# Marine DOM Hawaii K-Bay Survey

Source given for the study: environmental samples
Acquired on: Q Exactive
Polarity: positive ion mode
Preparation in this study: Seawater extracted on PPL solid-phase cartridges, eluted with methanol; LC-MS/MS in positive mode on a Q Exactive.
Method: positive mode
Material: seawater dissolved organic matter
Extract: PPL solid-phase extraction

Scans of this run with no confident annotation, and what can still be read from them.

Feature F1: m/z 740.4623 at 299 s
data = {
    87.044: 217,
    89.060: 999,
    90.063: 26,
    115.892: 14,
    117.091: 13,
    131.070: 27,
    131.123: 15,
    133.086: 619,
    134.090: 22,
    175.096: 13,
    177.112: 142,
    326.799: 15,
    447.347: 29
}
Likely HO-PEG16-OH, OCCOCCOCCOCCOCCOCCOCCOCCOCCOCCOCCOCCOCCOCCOCCOCCO (C32H66O17, [M+NH4]+).
Fragment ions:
  87.044: C4H7O2+
  89.060: C4H9O2+
  133.086: C6H13O3+
  177.112: C8H17O4+
Chance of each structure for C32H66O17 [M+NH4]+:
  HO-PEG16-OH, OCCOCCOCCOCCOCCOCCOCCOCCOCCOCCOCCOCCOCCOCCOCCOCCO, p=0.84
  something else, p=0.16

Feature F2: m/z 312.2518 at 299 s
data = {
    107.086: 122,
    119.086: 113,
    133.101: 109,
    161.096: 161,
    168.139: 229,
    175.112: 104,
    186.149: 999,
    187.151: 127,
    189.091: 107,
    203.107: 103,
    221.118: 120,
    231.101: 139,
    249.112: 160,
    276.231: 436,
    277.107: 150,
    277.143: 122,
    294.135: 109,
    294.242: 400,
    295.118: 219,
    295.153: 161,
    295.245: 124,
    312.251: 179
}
Ion C18H34NO3+, likely [M+H]+ of C18H33NO3; structure open.
Fragment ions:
  107.086: C8H11+
  119.086: C9H11+
  133.101: C10H13+
  161.096: C11H13O+
  168.139: C10H18NO+
  186.149: C10H20NO2+
  276.231: C18H30NO+ loss of 2 H2O
  294.242: C18H32NO2+ loss of H2O
  312.251: precursor

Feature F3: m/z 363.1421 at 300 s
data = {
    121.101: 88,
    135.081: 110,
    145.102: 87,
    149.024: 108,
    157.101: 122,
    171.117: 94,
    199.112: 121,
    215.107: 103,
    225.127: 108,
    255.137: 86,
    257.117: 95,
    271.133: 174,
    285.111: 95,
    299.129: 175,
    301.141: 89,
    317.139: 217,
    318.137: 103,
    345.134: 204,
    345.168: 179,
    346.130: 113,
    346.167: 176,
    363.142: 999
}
Ion C19H23O7+, likely [M+H]+ of C19H22O7; structure open. A better scan would help confirm this.
Fragment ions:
  121.101: C9H13+
  135.081: C9H11O+
  145.102: C11H13+
  149.024: C8H5O3+
  157.101: C12H13+
  171.117: C13H15+
  199.112: C14H15O+
  215.107: C14H15O2+
  225.127: C16H17O+
  255.137: C17H19O2+
  257.117: C16H17O3+
  271.133: C17H19O3+ loss of C2H4O4
  285.111: C17H17O4+ loss of C2H6O3
  299.129: C18H19O4+ loss of CH2O2 + H2O
  317.139: C18H21O5+ loss of CH2O2
  345.134: C19H21O6+ loss of H2O
  363.142: precursor
Chance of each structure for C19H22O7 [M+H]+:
  Nagilactone C, CC(C)c1oc(=O)cc2c1C(O)C1OC(=O)C3(C)C(O)C4OC4C2(C)C13, p=0.16
  Diosbulbin C, CC12CC(c3ccoc3)OC13CC(OC3=O)C1C(C(=O)O)CC(O)CC12, p=0.05
  gibberellin A8-catabolite, C=C1CC23CC1(O)CCC2C1=CC(=O)C(O)C(C)(C(=O)O)C1C3C(=O)O, p=0.04
  CC(CO)C1OC(=O)C=C2C3(C)CC4OC4C4(C)C(=O)OC(C34)C3OC213, p=0.04
  something else, p=0.71

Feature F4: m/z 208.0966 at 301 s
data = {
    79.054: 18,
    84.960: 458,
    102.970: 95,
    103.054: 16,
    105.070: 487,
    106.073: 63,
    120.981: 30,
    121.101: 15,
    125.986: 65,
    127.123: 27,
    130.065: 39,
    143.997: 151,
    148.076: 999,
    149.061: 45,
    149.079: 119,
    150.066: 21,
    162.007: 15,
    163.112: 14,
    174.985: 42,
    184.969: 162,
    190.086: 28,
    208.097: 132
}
Ion C11H14NO3+, likely [M+H]+ of C11H13NO3; structure open.
Fragment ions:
  105.070: C8H9+
  148.076: C9H10NO+ loss of C2H4O2
  149.061: C9H9O2+ loss of C2H5NO
  208.097: precursor

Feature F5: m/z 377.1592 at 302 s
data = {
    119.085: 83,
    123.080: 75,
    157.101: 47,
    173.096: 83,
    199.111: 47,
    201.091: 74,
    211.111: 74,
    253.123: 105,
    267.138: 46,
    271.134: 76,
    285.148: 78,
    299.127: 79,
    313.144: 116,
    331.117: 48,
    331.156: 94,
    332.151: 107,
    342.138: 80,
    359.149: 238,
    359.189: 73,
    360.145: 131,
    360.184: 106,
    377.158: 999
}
Ion C20H25O7+, likely [M+H]+ of C20H24O7; structure open.
Fragment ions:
  119.085: C9H11+
  123.080: C8H11O+
  157.101: C12H13+
  173.096: C12H13O+
  199.111: C14H15O+
  201.091: C13H13O2+
  211.111: C15H15O+
  253.123: C17H17O2+
  267.138: C18H19O2+
  271.134: C17H19O3+
  285.148: C18H21O3+ loss of C2H4O4
  299.127: C18H19O4+ loss of C2H6O3
  313.144: C19H21O4+ loss of CH2O2 + H2O
  331.117: C18H19O6+ loss of C2H6O
  331.156: C19H23O5+ loss of CH2O2
  359.149: C20H23O6+ loss of H2O
  377.158: precursor
Chance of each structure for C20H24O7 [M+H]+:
  Ailanthone, C=C1C(O)C2(O)OCC34C(CC5C(C)=CC(=O)C(O)C5(C)C23)OC(=O)CC14, p=0.15
  Shinjudilactone, CC1=CC(=O)C(O)C2(C)C1CC1OC(=O)CC3C(C)C4(O)C(=O)OCC13C42, p=0.05
  something else, p=0.80

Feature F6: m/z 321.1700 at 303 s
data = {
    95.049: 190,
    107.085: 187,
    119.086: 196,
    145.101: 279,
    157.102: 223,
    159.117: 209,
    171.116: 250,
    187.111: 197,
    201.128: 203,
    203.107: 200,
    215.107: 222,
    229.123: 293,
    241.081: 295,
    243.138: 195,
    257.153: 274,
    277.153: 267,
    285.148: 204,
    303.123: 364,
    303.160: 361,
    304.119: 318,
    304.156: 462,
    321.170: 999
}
Ion C18H25O5+, likely [M+H]+ of C18H24O5; structure open.
Fragment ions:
  95.049: C6H7O+
  107.085: C8H11+
  119.086: C9H11+
  145.101: C11H13+
  157.102: C12H13+
  159.117: C12H15+
  171.116: C13H15+
  187.111: C13H15O+
  201.128: C14H17O+
  203.107: C13H15O2+
  215.107: C14H15O2+
  229.123: C15H17O2+ loss of C3H8O3
  243.138: C16H19O2+ loss of C2H6O3
  257.153: C17H21O2+ loss of CH2O2 + H2O
  285.148: C18H21O3+ loss of 2 H2O
  303.160: C18H23O4+ loss of H2O
  321.170: precursor

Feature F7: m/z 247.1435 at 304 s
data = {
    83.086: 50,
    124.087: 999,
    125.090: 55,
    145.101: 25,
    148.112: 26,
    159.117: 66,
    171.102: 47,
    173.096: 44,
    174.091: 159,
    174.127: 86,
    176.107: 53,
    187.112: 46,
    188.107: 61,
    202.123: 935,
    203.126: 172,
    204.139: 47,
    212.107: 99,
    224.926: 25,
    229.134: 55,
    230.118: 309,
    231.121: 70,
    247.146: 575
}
Composition C14H19N2O2+; not identified further. A better scan would help confirm this.
Fragment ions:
  83.086: C6H11+
  159.117: C12H15+ loss of C2H4N2O2
  173.096: C12H13O+ loss of C2H6N2O
  174.091: C11H12NO+ loss of C3H7NO
  174.127: C12H16N+ loss of C2H3NO2
  176.107: C11H14NO+ loss of C3H5NO
  187.112: C13H15O+ loss of CH4N2O
  188.107: C12H14NO+ loss of C2H5NO
  202.123: C13H16NO+ loss of CH3NO
  204.139: C13H18NO+ loss of HNCO
  212.107: C14H14NO+ loss of H2O + NH3
  229.134: C14H17N2O+ loss of H2O
  230.118: C14H16NO2+ loss of NH3
  247.146: precursor

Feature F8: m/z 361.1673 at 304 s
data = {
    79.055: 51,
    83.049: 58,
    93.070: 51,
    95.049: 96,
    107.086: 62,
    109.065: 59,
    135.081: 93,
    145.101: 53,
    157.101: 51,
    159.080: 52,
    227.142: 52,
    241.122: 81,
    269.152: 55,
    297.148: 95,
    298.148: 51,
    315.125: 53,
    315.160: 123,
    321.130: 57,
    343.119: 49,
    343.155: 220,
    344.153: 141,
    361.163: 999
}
Mass differences fit C2H6O to 315.125. By mass alone: 157.101 C12H13+, 145.101 C11H13+, 107.086 C8H11+, 93.070 C7H9+, 79.055 C6H7+. No confident formula. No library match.

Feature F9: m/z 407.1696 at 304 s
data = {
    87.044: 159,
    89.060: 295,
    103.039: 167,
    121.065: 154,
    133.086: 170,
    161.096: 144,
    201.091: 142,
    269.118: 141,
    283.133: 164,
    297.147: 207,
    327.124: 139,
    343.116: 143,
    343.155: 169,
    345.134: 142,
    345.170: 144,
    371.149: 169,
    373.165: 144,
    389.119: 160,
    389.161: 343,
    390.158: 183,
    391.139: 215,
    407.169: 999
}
Ion C21H27O8+, likely [M+H]+ of C21H26O8; structure open.
Fragment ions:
  87.044: C4H7O2+
  89.060: C4H9O2+
  103.039: C4H7O3+
  121.065: C8H9O+
  133.086: C6H13O3+
  161.096: C11H13O+
  201.091: C13H13O2+
  269.118: C17H17O3+
  283.133: C18H19O3+
  297.147: C19H21O3+
  327.124: C19H19O5+ loss of C2H8O3
  343.116: C19H19O6+ loss of C2H8O2
  343.155: C20H23O5+ loss of CH2O2 + H2O
  345.134: C19H21O6+ loss of C2H6O2
  345.170: C20H25O5+ loss of CH2O3
  371.149: C21H23O6+ loss of 2 H2O
  389.161: C21H25O7+ loss of H2O
  391.139: C20H23O8+ loss of CH4
  407.169: precursor
Chance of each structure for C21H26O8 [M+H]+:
  CC1=CC(=O)C(O)C2(C)C1CC1OC(=O)CC3(O)C4(C)OCC13C2C(=CO)C4O, p=0.04
  C=C1C(O)C2(O)OCC34C(CC5C(C)=CC(=O)C(O)C5(C)C23)OC(=O)C(OC)C14, p=0.04
  Ailantinol A, COC(=O)C(C)C1CC(=O)OC2CC3C(C)=CC(=O)C(O)C3(C)C3C(=O)OCC213, p=0.03
  something else, p=0.89

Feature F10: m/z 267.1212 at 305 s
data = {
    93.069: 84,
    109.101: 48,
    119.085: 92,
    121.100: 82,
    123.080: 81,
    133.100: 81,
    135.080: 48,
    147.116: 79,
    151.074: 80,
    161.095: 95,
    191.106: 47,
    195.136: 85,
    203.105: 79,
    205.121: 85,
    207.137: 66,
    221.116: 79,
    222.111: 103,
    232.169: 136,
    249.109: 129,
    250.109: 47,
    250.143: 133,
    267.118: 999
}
Mass differences fit CH2O2 to 221.116, CH2O2 + H2O to 203.105, C5H8O4 to 135.080. By mass alone: 109.101 C8H13+. No confident formula. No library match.

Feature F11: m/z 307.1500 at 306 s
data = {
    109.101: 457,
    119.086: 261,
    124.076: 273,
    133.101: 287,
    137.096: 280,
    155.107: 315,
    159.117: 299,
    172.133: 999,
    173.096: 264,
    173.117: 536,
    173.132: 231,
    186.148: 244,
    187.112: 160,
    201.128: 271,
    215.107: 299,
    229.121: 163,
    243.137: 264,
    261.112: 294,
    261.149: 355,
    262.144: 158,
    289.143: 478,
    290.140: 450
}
By mass alone: 133.101 C10H13+, 119.086 C9H11+, 109.101 C8H13+. No confident formula. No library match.

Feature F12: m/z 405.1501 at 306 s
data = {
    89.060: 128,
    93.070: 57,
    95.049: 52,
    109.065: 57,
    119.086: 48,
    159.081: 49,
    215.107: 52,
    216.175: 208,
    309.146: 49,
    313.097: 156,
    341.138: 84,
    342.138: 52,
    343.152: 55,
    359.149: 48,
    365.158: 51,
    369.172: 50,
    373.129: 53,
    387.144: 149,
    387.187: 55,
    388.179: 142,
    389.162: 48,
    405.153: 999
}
Ion formula probably C19H26NaO8+. A better scan would help confirm this.
Fragment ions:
  89.060: C4H9O2+
  93.070: C7H9+
  95.049: C6H7O+
  109.065: C7H9O+
  119.086: C9H11+
  159.081: C11H11O+
  215.107: C14H15O2+
  309.146: C18H22NaO3+ loss of CH4O5
  341.138: C18H22NaO5+ loss of CH2O2 + H2O
  343.152: C18H24NaO5+ loss of CH2O3
  359.149: C18H24NaO6+ loss of CH2O2
  387.144: C19H24NaO7+ loss of H2O
  405.153: precursor

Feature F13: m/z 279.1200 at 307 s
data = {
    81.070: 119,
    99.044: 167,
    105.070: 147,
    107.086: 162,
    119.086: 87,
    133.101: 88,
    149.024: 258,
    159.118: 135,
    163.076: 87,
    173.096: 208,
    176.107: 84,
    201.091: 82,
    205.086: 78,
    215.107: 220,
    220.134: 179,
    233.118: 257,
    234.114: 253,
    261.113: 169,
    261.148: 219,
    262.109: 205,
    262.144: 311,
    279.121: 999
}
By mass alone: 133.101 C10H13+, 119.086 C9H11+, 107.086 C8H11+, 105.070 C8H9+, 81.070 C6H9+. No confident formula. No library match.

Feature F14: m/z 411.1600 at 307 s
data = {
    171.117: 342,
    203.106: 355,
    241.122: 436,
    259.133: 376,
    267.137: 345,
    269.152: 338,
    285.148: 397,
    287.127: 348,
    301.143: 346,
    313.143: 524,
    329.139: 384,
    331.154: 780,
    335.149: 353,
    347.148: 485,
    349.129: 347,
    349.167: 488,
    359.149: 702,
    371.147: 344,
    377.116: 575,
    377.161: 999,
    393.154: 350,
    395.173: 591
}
Probably not a sample metabolite as such: calcium adduct ion, CaC15H33NO7S+.

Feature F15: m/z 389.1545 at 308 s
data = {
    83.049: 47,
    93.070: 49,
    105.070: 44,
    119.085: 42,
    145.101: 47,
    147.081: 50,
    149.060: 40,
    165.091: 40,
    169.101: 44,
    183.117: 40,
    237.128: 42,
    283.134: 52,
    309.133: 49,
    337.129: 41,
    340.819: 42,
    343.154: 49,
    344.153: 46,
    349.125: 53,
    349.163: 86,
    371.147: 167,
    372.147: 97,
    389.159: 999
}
Ion formula probably C19H26NaO7+. A better scan would help confirm this.
Fragment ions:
  83.049: C5H7O+
  93.070: C7H9+
  105.070: C8H9+
  119.085: C9H11+
  145.101: C11H13+
  147.081: C10H11O+
  149.060: C9H9O2+
  165.091: C10H13O2+
  169.101: C13H13+
  183.117: C14H15+
  237.128: C17H17O+
  283.134: C18H19O3+
  337.129: C17H21O7+ loss of C2H5Na
  343.154: C18H24NaO5+ loss of CH2O2
  349.125: C16H22NaO7+ loss of C3H4
  371.147: C19H24NaO6+ loss of H2O
  389.159: precursor

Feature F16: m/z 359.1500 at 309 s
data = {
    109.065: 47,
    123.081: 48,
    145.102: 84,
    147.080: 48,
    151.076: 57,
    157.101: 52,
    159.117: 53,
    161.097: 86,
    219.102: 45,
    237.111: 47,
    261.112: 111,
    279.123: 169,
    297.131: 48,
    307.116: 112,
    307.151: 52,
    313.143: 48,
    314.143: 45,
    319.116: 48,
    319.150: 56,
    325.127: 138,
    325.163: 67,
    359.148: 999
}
Mass differences fit H2S to 325.163, CH2O2 to 313.143. By mass alone: 159.117 C12H15+, 157.101 C12H13+, 145.102 C11H13+. No confident formula. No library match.

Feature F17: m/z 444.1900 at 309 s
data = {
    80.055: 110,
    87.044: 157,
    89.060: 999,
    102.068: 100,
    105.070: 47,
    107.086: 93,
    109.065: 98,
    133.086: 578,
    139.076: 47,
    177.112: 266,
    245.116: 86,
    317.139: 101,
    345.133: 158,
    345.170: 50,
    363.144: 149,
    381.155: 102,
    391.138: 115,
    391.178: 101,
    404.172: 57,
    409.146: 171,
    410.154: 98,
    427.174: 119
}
By mass alone: 107.086 C8H11+, 89.060 C4H9O2+, 87.044 C4H7O2+. Often a marker: 89.060 (polyethylene glycol unit); isomers are possible. No confident formula. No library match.

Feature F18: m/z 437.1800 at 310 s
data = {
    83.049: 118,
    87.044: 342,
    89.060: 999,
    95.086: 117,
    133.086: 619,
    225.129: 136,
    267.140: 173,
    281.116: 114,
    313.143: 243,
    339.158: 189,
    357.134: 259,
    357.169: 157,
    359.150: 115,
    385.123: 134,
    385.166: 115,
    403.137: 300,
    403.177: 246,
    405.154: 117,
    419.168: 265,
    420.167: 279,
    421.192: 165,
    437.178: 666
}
Ion formula probably C22H29O9+. Class: Prenol lipids.
Fragment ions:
  83.049: C5H7O+
  87.044: C4H7O2+
  89.060: C4H9O2+
  95.086: C7H11+
  133.086: C6H13O3+
  225.129: C16H17O+
  267.140: C18H19O2+
  313.143: C19H21O4+
  339.158: C21H23O4+ loss of CH6O5
  357.134: C20H21O6+ loss of C2H8O3
  357.169: C21H25O5+ loss of CH4O4
  359.150: C20H23O6+ loss of C2H6O3
  403.137: C21H23O8+ loss of CH6O
  405.154: C21H25O8+ loss of CH4O
  419.168: C22H27O8+ loss of H2O
  437.178: precursor
Chance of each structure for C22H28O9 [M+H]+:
  holocanthone, CC(=O)OC1C(=O)OC2CC3C(C)=CC(=O)C(O)C3(C)C3C4(O)OCC23C1C(C)C4O, p=0.38
  Samaderine X, CC(=O)OC1C(=O)OC2CC3C(C)=CC(=O)C(O)C3(C)C3C(O)C(O)C4(C)OCC23C14, p=0.09
  something else, p=0.53

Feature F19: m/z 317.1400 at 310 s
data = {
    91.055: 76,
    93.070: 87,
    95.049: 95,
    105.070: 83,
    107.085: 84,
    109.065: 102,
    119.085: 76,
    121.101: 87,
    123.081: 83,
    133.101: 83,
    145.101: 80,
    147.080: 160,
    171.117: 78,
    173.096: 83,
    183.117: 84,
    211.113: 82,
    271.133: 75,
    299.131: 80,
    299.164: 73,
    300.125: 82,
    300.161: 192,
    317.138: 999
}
Ion formula probably C18H21O5+. Another ion of the same compound would help confirm this.
Fragment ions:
  91.055: C7H7+
  93.070: C7H9+
  95.049: C6H7O+
  105.070: C8H9+
  107.085: C8H11+
  109.065: C7H9O+
  119.085: C9H11+
  121.101: C9H13+
  123.081: C8H11O+
  133.101: C10H13+
  145.101: C11H13+
  147.080: C10H11O+
  171.117: C13H15+
  173.096: C12H13O+
  183.117: C14H15+
  211.113: C15H15O+
  271.133: C17H19O3+ loss of CH2O2
  317.138: precursor

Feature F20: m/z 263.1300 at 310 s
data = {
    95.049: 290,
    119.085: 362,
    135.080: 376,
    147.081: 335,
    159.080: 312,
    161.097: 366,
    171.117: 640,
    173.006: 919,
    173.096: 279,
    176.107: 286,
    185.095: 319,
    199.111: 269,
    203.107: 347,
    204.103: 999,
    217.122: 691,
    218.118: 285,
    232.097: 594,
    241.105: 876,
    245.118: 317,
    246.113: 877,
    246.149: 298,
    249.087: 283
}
By mass alone: 171.117 C13H15+, 119.085 C9H11+. No confident formula. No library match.

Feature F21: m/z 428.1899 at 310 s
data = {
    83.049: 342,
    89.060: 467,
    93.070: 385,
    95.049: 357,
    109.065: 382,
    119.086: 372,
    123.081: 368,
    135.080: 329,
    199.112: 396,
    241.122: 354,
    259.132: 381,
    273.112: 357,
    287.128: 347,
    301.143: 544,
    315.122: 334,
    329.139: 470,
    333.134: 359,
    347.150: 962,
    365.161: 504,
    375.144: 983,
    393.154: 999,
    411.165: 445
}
Ion formula probably C20H30NO9+.
Fragment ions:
  83.049: C5H7O+
  89.060: C4H9O2+
  93.070: C7H9+
  95.049: C6H7O+
  109.065: C7H9O+
  119.086: C9H11+
  123.081: C8H11O+
  135.080: C9H11O+
  199.112: C14H15O+
  259.132: C16H19O3+
  287.128: C17H19O4+
  301.143: C18H21O4+
  315.122: C18H19O5+
  329.139: C19H21O5+ loss of CH9NO4
  333.134: C18H21O6+ loss of C2H9NO3
  347.150: C19H23O6+ loss of CH7NO3
  365.161: C19H25O7+ loss of CH5NO2
  375.144: C20H23O7+ loss of 2 H2O + NH3
  393.154: C20H25O8+ loss of H2O + NH3
  411.165: C20H27O9+ loss of NH3

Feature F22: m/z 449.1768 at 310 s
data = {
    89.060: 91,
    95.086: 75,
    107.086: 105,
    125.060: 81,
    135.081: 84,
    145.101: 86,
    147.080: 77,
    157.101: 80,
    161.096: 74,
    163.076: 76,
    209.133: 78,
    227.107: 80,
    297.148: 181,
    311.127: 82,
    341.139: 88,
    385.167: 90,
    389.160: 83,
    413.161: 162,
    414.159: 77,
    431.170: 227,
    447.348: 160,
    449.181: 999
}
Ion formula probably C23H29O9+. A better scan would help confirm this.
Fragment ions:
  89.060: C4H9O2+
  95.086: C7H11+
  107.086: C8H11+
  125.060: C7H9O2+
  135.081: C9H11O+
  145.101: C11H13+
  147.080: C10H11O+
  157.101: C12H13+
  161.096: C11H13O+
  163.076: C10H11O2+
  209.133: C16H17+
  227.107: C15H15O2+
  297.148: C19H21O3+
  311.127: C19H19O4+
  341.139: C20H21O5+
  385.167: C22H25O6+ loss of CH2O2 + H2O
  389.160: C21H25O7+ loss of C2H4O2
  413.161: C23H25O7+ loss of 2 H2O
  431.170: C23H27O8+ loss of H2O
  449.181: precursor
